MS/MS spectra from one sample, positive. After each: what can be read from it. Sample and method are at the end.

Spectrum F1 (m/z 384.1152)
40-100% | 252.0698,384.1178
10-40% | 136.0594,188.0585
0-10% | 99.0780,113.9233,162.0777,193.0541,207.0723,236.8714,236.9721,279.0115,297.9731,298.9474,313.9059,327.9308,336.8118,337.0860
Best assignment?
Likely S-N6-succinyladenosine, O=C(O)CC(Nc1ncnc2c1ncn2C1OC(CO)C(O)C1O)C(=O)O (C14H17N5O8, [M+H]+). Confidence 0.79. Retention time: 2.9 min.
Possible structures for C14H17N5O8 [M+H]+ (probability): 0.79 S-N6-succinyladenosine, O=C(O)CC(Nc1ncnc2c1ncn2C1OC(CO)C(O)C1O)C(=O)O | 0.21 other
Peak formulas, by exact mass: m/z 136.0594 C4H10NO4+ | m/z 162.0777 C7H8N5+ | m/z 188.0585 C10H8N2O2+• | m/z 207.0723 C5H11N4O5+ | m/z 252.0698 C8H14NO8+ | m/z 384.1178 precursor

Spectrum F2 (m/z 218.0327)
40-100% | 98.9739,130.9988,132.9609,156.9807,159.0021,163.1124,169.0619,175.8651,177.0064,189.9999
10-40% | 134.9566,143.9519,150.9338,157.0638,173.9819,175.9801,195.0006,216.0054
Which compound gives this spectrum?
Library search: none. Formula: undetermined. Neutral losses: C2H4 to 189.9999. Retention time: 3.3 min.

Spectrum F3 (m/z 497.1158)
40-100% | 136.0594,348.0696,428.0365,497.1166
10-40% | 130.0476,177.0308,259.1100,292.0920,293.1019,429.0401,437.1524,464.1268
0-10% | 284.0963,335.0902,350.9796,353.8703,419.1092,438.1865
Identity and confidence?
Likely formula C18H21N6O9P ([M+H]+, ion C18H22N6O9P+). Retention time: 3.3 min.

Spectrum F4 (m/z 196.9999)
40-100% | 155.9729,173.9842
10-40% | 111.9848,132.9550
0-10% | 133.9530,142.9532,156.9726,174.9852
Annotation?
Reads as inorganic or metal-containing ion. Confidence 0.80. Retention time: 3.3 min.

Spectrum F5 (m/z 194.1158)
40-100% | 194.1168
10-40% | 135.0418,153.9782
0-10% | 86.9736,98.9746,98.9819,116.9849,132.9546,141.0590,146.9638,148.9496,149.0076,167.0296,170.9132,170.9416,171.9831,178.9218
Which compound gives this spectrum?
Best ion formula, uncertain: C11H16NO2+. A better scan would help confirm this. Retention time: 3.0 min.

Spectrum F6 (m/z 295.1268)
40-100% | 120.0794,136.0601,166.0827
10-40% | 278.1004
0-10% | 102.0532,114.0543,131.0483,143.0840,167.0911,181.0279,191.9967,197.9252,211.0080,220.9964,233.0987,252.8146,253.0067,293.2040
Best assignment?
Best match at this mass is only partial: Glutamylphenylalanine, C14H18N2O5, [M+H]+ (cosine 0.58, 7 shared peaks). Tentative formulas, best first: C14H19N2O5+ (score 0.49, explains 60%). Neutral losses: NH3 to 278.1004, C5H7NO3 to 166.0827. Retention time: 3.4 min.

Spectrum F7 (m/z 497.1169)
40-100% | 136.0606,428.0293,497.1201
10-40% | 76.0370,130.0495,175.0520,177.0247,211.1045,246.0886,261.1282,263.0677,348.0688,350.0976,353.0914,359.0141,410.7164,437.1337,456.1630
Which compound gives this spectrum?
Likely formula C18H21N6O9P ([M+H]+, ion C18H22N6O9P+). Retention time: 3.3 min.

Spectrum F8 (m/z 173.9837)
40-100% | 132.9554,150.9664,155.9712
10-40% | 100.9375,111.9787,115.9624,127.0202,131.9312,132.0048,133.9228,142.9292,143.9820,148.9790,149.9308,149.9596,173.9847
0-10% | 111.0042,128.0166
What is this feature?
Reads as inorganic or metal-containing ion. A better scan would help confirm this. Confidence 0.70. Retention time: 2.9 min.

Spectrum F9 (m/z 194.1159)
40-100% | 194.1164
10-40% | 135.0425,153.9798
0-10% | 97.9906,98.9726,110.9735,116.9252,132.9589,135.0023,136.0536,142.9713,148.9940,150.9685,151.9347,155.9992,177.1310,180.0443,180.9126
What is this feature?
Best ion formula, uncertain: C11H16NO2+. A better scan would help confirm this. Retention time: 3.0 min.

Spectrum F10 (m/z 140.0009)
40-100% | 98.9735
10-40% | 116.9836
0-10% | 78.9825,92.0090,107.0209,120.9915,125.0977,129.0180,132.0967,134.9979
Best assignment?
Reads as inorganic or metal-containing ion. Confidence 0.80. Retention time: 2.9 min.

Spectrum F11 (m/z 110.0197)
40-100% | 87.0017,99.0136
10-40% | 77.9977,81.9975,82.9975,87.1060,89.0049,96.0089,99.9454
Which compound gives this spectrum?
Likely magnesium adduct ion: MgC2H7O2Na+. A better scan would help confirm this. Confidence 0.74. Retention time: 3.4 min.

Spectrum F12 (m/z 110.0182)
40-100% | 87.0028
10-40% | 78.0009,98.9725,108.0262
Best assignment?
Likely magnesium adduct ion: MgC2H7O2Na+. A better scan would help confirm this. Confidence 0.79. Retention time: 3.2 min.

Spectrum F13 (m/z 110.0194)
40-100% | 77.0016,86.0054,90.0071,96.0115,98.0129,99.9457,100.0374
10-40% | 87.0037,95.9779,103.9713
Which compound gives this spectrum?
Likely magnesium adduct ion: MgC2H7O2Na+. A better scan would help confirm this. Confidence 0.80. Retention time: 3.4 min.

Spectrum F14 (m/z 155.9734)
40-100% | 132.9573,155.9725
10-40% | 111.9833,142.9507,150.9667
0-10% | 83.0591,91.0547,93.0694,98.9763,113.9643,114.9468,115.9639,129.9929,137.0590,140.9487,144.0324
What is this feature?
Reads as inorganic or metal-containing ion. Confidence 0.80. Retention time: 3.3 min.

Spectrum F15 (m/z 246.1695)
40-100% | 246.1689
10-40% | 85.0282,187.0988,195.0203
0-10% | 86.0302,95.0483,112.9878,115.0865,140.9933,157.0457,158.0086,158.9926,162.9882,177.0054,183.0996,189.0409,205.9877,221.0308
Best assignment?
Best ion formula, uncertain: C12H24NO4+. Retention time: 3.4 min.

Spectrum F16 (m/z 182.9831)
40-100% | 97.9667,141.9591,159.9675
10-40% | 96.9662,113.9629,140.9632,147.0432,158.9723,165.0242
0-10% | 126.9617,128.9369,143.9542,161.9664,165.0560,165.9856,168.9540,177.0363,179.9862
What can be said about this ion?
Reads as inorganic or metal-containing ion. Confidence 0.80. Retention time: 2.9 min.

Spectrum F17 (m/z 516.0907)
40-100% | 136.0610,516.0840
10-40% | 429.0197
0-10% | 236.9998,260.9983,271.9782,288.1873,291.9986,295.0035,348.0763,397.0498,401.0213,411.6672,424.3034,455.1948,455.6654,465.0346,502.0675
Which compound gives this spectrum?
Best ion formula, uncertain: C14H24N5O12P2+. A better scan would help confirm this. Confidence 0.57. Retention time: 3.3 min.
Possible structures for C14H23N5O12P2 [M+H]+ (probability): 0.27 CC(O)C(O)COP(=O)(O)OP(=O)(O)OCC1OC(n2cnc3c(N)ncnc32)C(O)C1O | 0.73 other
Peak formulas, by exact mass: m/z 429.0197 C10H15N4O11P2+ (C4H9NO lost) | m/z 516.0840 precursor

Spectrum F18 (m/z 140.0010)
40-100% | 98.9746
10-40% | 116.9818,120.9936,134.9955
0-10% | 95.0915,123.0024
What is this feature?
Reads as inorganic or metal-containing ion. Confidence 0.80. Retention time: 2.9 min.

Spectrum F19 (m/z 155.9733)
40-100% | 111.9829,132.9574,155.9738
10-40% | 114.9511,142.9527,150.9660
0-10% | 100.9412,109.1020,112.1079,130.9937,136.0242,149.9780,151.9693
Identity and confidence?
Reads as inorganic or metal-containing ion. Confidence 0.80. Retention time: 3.2 min.

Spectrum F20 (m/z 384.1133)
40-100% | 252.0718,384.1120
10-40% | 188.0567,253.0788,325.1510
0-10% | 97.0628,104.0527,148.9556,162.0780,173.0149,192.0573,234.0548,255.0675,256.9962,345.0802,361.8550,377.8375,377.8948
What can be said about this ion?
Likely S-N6-succinyladenosine, O=C(O)CC(Nc1ncnc2c1ncn2C1OC(CO)C(O)C1O)C(=O)O (C14H17N5O8, [M+H]+). Confidence 0.79. Retention time: 3.0 min.
Possible structures for C14H17N5O8 [M+H]+ (probability): 0.79 S-N6-succinyladenosine, O=C(O)CC(Nc1ncnc2c1ncn2C1OC(CO)C(O)C1O)C(=O)O | 0.21 other
Peak formulas, by exact mass: m/z 188.0567 C8H6N5O+ | m/z 252.0718 C9H10N5O4+ | m/z 384.1120 precursor

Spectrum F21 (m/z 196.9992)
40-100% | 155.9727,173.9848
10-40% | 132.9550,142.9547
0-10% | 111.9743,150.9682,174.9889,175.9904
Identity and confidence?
Reads as inorganic or metal-containing ion. Confidence 0.80. Retention time: 3.3 min.

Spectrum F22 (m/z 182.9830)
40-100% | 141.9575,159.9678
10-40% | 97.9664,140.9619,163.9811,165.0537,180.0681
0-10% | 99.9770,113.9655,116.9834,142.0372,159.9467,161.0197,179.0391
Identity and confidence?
Reads as inorganic or metal-containing ion. Confidence 0.80. Retention time: 2.9 min.

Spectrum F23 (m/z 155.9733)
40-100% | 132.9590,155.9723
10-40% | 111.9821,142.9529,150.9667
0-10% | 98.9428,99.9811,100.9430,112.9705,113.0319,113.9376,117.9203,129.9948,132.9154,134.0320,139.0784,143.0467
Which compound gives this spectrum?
Reads as inorganic or metal-containing ion. Confidence 0.80. Retention time: 3.2 min.

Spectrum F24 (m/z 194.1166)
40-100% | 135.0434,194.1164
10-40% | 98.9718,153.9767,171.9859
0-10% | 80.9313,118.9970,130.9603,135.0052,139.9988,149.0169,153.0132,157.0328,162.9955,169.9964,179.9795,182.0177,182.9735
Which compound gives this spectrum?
Best ion formula, uncertain: C11H16NO2+. Retention time: 3.0 min.

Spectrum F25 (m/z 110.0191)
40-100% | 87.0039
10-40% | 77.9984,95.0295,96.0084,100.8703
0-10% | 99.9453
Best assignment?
Likely magnesium adduct ion: MgC2H7O2Na+. A better scan would help confirm this. Confidence 0.80. Retention time: 3.2 min.

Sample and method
Sample origin: Mus musculus
MS platform: maXis
Health: autism spectrum disorder model
Study: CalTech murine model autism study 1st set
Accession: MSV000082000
